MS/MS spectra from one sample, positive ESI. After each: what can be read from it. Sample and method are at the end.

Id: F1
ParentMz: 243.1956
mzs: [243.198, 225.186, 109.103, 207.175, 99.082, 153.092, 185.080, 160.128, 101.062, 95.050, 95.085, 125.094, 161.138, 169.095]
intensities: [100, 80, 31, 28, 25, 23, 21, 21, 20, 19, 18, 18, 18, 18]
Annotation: Mass differences fit 2 H2O to 207.175. Small ions: 95.085 C7H11+. Observed at 339 s.

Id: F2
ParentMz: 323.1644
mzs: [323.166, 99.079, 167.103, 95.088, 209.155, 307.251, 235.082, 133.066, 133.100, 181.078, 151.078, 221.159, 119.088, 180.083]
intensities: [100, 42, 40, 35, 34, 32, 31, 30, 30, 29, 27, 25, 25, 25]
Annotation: Best ion formula, uncertain: C21H23O3+. A better scan would help confirm this. Some main peaks are unassigned, so the spectrum may be mixed. Observed at 340 s.

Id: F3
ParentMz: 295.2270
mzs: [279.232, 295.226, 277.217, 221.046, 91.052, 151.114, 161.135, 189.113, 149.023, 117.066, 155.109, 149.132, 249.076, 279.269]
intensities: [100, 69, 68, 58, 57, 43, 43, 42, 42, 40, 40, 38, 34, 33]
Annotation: Composition C18H31O3+; not identified further. Some main peaks are unassigned, so the spectrum may be mixed. Observed at 342 s.

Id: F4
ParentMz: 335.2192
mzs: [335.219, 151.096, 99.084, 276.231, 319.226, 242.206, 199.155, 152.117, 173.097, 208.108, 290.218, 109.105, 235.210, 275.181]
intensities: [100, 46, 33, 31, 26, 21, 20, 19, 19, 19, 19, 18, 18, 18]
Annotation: Best ion formula, uncertain: C18H32NaO4+. A better scan would help confirm this. Observed at 342 s.

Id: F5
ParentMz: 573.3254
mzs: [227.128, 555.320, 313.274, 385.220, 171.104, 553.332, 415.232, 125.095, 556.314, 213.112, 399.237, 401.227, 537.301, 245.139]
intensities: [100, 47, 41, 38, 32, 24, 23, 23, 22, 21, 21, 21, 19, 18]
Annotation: Unknown. Observed at 344 s.

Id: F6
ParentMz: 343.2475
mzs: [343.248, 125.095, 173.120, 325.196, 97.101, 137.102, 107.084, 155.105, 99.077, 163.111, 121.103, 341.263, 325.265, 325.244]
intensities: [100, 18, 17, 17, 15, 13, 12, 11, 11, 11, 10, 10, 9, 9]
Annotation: Best ion formula, uncertain: C19H35O5+. A better scan would help confirm this. Observed at 344 s.

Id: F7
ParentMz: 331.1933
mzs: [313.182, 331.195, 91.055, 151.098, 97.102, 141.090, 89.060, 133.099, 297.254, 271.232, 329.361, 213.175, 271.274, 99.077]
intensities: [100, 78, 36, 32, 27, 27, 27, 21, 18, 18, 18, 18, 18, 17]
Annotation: Mass differences fit H2O to 313.182. Small ions: 97.102 C7H13+, 91.055 C7H7+, 89.060 C4H9O2+. Possible markers: 91.055 (benzyl or tropylium), 89.060 (polyethylene glycol unit). Observed at 345 s.

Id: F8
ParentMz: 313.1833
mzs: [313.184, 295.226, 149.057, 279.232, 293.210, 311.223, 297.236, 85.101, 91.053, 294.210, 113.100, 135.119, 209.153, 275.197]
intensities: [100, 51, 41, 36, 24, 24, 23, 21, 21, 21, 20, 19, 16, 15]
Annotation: Small ions: 85.101 C6H13+. Observed at 346 s.

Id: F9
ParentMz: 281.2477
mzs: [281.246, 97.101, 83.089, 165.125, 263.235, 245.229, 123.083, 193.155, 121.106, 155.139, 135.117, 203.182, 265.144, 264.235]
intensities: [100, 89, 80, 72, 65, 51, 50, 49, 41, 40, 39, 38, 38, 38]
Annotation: Composition C18H33O2+; not identified further. Some main peaks are unassigned, so the spectrum may be mixed. Observed at 346 s.

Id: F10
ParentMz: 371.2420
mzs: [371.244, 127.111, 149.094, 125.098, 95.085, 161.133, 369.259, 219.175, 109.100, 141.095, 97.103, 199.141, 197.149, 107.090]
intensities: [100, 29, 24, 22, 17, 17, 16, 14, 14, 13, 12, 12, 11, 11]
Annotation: Best ion formula, uncertain: C20H35O6+. A better scan would help confirm this. Observed at 346 s.

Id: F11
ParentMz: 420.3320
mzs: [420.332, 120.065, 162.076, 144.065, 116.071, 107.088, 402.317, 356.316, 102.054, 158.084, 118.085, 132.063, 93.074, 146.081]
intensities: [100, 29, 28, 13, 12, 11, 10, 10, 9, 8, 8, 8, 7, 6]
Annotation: Best ion formula, uncertain: C22H46NO6+. Observed at 346 s.

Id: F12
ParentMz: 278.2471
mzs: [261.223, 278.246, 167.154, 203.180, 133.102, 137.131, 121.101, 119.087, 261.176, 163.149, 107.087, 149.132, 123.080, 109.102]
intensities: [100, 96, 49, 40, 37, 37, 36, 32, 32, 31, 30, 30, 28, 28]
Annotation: Best ion formula, uncertain: C18H32NO+. Observed at 346 s.

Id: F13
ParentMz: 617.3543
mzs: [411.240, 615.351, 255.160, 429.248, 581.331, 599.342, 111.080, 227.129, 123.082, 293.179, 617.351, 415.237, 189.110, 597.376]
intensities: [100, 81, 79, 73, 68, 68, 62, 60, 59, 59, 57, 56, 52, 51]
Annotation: Composition C31H53O12+; not identified further. A better scan would help confirm this. Observed at 347 s.

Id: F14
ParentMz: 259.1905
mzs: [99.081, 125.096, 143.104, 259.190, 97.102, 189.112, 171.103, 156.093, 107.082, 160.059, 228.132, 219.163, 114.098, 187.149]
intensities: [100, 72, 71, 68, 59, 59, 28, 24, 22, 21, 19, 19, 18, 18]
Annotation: C14H27O4+; most likely C14H26O4 as [M+H]+. No structure assigned. Observed at 348 s.

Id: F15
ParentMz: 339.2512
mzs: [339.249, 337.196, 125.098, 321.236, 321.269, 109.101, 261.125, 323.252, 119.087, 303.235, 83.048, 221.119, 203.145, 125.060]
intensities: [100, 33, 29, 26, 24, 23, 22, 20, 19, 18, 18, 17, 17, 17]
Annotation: Composition C18H36NaO4+; not identified further. This ion alone may not settle the call. Some main peaks are unassigned, so the spectrum may be mixed. Observed at 349 s.

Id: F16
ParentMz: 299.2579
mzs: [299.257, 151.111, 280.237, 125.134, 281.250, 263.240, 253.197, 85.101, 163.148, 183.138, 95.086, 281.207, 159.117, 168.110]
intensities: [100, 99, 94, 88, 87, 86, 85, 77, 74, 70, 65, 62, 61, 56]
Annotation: Composition C18H35O3+; not identified further. A better scan would help confirm this. Observed at 350 s.

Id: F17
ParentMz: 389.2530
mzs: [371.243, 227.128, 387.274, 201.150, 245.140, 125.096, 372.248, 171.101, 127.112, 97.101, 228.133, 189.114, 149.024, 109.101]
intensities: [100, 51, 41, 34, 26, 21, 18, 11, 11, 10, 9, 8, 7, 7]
annotation: ["C20H35O6+ (H2O lost)", "C12H19O4+", null, null, "C12H21O5+", "C8H13O+", null, "C9H15O3+", "C8H15O+", "C7H13+", null, null, "C8H5O3+", "C8H13+"]
Annotation: Best ion formula, uncertain: C20H37O7+. Observed at 350 s.

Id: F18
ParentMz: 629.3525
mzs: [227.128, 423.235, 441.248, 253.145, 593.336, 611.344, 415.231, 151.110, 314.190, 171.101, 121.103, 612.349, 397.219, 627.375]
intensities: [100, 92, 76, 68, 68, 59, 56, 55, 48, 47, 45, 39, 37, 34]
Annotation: No confident match or formula. Observed at 351 s.

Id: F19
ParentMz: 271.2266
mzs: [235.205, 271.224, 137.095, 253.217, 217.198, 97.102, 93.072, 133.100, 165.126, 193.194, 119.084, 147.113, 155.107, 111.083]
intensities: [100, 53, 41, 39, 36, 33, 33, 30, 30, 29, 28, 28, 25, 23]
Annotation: Mass differences fit H2O to 253.217, 2 H2O to 235.205. Observed at 352 s.

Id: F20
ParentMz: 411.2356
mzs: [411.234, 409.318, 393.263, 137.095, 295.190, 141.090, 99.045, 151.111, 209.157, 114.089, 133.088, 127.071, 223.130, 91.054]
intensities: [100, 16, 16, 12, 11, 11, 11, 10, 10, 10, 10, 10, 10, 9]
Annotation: Composition C20H36NaO7+; not identified further. This ion alone may not settle the call. Observed at 352 s.

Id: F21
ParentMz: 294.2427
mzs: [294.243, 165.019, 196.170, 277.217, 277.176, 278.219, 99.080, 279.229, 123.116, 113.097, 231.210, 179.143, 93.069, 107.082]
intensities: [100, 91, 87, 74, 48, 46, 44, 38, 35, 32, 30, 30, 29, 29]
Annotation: Best ion formula, uncertain: C18H32NO2+. Observed at 352 s.

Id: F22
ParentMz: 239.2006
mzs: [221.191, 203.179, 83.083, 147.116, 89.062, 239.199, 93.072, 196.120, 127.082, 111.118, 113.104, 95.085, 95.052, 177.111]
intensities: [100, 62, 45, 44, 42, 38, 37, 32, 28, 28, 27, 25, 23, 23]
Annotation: Composition C15H27O2+; not identified further. Some main peaks are unassigned, so the spectrum may be mixed. Observed at 353 s.

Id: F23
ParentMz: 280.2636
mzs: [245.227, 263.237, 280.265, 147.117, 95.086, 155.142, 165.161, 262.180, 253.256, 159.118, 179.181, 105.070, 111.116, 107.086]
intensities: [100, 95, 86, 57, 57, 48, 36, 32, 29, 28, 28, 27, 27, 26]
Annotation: Composition C18H34NO+; not identified further. Observed at 354 s.

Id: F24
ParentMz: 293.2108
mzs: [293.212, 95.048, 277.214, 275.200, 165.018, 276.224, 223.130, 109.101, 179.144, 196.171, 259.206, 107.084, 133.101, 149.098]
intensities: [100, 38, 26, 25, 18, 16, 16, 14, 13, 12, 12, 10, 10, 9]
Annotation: Composition C18H29O3+; not identified further. Observed at 354 s.

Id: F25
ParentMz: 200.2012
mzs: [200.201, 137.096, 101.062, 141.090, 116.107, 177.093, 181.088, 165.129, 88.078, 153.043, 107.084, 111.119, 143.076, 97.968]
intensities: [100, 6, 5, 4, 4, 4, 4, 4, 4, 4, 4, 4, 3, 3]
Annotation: Best ion formula, uncertain: C12H26NO+. Observed at 355 s.

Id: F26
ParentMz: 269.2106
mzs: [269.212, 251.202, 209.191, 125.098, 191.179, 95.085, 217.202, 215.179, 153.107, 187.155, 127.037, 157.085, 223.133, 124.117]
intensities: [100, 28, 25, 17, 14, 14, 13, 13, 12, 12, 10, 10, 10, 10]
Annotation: Best ion formula, uncertain: C16H29O3+. Observed at 356 s.

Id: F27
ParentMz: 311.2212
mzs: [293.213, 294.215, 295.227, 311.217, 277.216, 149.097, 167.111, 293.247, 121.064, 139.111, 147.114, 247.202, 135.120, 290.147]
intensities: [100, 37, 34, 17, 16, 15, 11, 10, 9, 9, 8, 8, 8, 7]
annotation: ["C18H29O3+ (H2O lost)", null, null, null, null, "C10H13O+", null, null, "C8H9O+", "C9H15O+", null, null, null, null]
Annotation: Best ion formula, uncertain: C18H31O4+. Estimated probability 0.75. Observed at 356 s.
Structure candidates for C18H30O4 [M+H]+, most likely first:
Plymuthipyranone B, CCCCCCCCCC1CC(=O)C(=C(O)CCC)C(=O)O1: 0.08
not listed: 0.92

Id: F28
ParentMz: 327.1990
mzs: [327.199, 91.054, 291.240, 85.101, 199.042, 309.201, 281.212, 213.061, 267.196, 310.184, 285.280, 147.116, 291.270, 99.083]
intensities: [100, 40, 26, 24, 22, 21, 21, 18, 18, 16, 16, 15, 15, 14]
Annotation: Best ion formula, uncertain: C18H31O3S+. May be an in-source fragment. Observed at 358 s.

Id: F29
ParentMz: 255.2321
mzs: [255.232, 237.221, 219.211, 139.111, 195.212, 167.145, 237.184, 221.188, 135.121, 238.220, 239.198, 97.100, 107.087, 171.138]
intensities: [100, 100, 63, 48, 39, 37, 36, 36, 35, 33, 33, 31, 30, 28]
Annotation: Composition C16H31O2+; not identified further. Observed at 359 s.

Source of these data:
Listed for the study as a whole: Homo sapiens, environmental samples
Mass spectrometer: maXis
Preparation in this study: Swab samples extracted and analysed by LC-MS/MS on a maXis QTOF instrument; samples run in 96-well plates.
Material: house wall surface
Title: Amazon skin and environmental samples
